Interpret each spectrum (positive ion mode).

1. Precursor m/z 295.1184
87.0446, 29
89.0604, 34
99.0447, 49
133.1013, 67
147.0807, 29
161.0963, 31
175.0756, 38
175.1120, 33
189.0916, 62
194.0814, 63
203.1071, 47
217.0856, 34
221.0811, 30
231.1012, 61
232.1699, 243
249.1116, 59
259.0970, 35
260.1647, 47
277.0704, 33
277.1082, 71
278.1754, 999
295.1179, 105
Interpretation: Ion formula probably C15H19O6+. Some main peaks are unassigned, so the spectrum may be mixed. It comes off at 3.1 min.

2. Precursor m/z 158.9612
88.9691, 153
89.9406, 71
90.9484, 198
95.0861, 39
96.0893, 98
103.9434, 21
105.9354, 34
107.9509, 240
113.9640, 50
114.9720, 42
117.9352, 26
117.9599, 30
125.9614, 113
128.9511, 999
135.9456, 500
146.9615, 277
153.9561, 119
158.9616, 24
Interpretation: Reads as inorganic or metal-containing ion. Confidence 0.80. It comes off at 2.7 min.

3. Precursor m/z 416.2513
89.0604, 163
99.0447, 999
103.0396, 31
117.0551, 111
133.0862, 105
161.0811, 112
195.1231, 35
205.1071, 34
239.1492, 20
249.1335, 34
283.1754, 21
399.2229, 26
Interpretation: Likely formula C17H34O10 ([M+NH4]+, ion C17H38NO10+). A better scan would help confirm this. Confidence 0.85. It comes off at 3.0 min.
Peaks:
  m/z 89.0604 C4H9O2+
  m/z 99.0447 C5H7O2+
  m/z 117.0551 C5H9O3+
  m/z 133.0862 C6H13O3+
  m/z 161.0811 C7H13O4+

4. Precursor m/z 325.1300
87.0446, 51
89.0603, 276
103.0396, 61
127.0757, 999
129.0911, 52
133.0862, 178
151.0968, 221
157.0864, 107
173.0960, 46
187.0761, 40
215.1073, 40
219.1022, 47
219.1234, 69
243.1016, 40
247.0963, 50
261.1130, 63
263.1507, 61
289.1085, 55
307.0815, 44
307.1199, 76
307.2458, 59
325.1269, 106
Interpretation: Likely formula C16H20O7 ([M+H]+, ion C16H21O7+). Confidence 0.90. It comes off at 3.1 min.
Peaks:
  m/z 87.0446 C4H7O2+
  m/z 89.0603 C4H9O2+
  m/z 103.0396 C4H7O3+
  m/z 127.0757 C7H11O2+
  m/z 129.0911 C7H13O2+
  m/z 133.0862 C6H13O3+
  m/z 151.0968 C6H15O4+
  m/z 157.0864 C8H13O3+
  m/z 173.0960 C12H13O+
  m/z 215.1073 C14H15O2+
  m/z 219.1022 C13H15O3+
  m/z 247.0963 C14H15O4+ (C2H6O3 lost)
  m/z 261.1130 C15H17O4+ (CH2O2 + H2O lost)
  m/z 289.1085 C16H17O5+ (2 H2O lost)
  m/z 307.1199 C16H19O6+ (H2O lost)
  m/z 325.1269 C16H21O7+ (precursor)

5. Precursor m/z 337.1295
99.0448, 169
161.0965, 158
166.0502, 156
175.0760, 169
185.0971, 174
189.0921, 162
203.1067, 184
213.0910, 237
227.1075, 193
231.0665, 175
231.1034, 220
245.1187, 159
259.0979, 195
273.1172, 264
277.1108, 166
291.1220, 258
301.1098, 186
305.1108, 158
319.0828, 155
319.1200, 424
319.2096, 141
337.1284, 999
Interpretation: Ion formula probably C17H21O7+. Confidence 0.60. It comes off at 3.1 min.
Peaks:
  m/z 99.0448 C5H7O2+
  m/z 161.0965 C11H13O+
  m/z 175.0760 C11H11O2+
  m/z 185.0971 C13H13O+
  m/z 189.0921 C12H13O2+
  m/z 203.1067 C13H15O2+
  m/z 213.0910 C14H13O2+
  m/z 227.1075 C15H15O2+
  m/z 231.0665 C13H11O4+
  m/z 231.1034 C14H15O3+
  m/z 245.1187 C15H17O3+ (C2H4O4 lost)
  m/z 259.0979 C15H15O4+ (C2H6O3 lost)
  m/z 301.1098 C17H17O5+ (2 H2O lost)
  m/z 319.1200 C17H19O6+ (H2O lost)
  m/z 337.1284 C17H21O7+ (precursor)

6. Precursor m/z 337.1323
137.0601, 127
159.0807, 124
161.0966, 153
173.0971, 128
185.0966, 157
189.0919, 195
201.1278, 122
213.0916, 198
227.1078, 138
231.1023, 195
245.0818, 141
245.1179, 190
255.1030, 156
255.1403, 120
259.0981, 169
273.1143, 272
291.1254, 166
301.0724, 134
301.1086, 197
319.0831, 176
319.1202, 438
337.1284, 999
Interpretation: Not annotated. It comes off at 3.1 min.

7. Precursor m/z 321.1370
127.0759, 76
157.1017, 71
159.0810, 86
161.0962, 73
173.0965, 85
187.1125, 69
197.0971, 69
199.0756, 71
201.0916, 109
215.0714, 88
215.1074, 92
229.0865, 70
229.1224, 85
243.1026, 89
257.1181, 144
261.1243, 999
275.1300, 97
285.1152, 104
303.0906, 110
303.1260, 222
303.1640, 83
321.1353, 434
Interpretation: [M+H]+ of C15H17FN4O3; best candidate, uncertain: enoxacin, CCn1cc(C(=O)O)c(=O)c2cc(F)c(N3CCNCC3)nc21. A better scan would help confirm this. Confidence 0.51. It comes off at 3.2 min.
Possible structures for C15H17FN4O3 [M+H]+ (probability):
  0.51 enoxacin, CCn1cc(C(=O)O)c(=O)c2cc(F)c(N3CCNCC3)nc21
  0.49 none of these
Peaks:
  m/z 127.0759 C7H11O2+
  m/z 157.1017 C12H13+
  m/z 159.0810 C11H11O+
  m/z 161.0962 C11H13O+
  m/z 173.0965 C12H13O+
  m/z 187.1125 C13H15O+
  m/z 199.0756 C13H11O2+
  m/z 201.0916 C13H13O2+
  m/z 215.0714 C13H11O3+
  m/z 261.1243 C14H17N2O3+ (CHFN2 lost)
  m/z 275.1300 C14H16FN4O+ (CH2O2 lost)
  m/z 285.1152 C15H14FN4O+ (2 H2O lost)
  m/z 303.1260 C15H16FN4O2+ (H2O lost)
  m/z 321.1353 C15H18FN4O3+ (precursor)

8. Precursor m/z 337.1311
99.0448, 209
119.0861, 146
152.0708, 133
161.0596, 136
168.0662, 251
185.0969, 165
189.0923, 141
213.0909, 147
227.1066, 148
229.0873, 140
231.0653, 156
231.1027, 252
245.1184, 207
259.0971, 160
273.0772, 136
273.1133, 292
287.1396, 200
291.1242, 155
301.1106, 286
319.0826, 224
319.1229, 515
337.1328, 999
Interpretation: Candidate ion formulas, none certain: C17H22ClN2O3+ (score 0.38, explains 82%); C16H22N2O4P+ (score 0.10, explains 86%). Losses from the precursor: H2O to 319.1229, 2 H2O to 301.1106. By mass alone: 119.0861 C9H11+, 99.0448 C5H7O2+. It comes off at 3.0 min.

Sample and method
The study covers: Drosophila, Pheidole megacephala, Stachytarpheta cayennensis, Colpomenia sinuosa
Acquired on: Q Exactive
Preparation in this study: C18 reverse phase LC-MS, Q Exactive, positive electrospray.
Latitude and longitude as deposited: 21.59 N, 157.96 W
Material: seawater dissolved organic matter
Extract: methanol (100%)
Method: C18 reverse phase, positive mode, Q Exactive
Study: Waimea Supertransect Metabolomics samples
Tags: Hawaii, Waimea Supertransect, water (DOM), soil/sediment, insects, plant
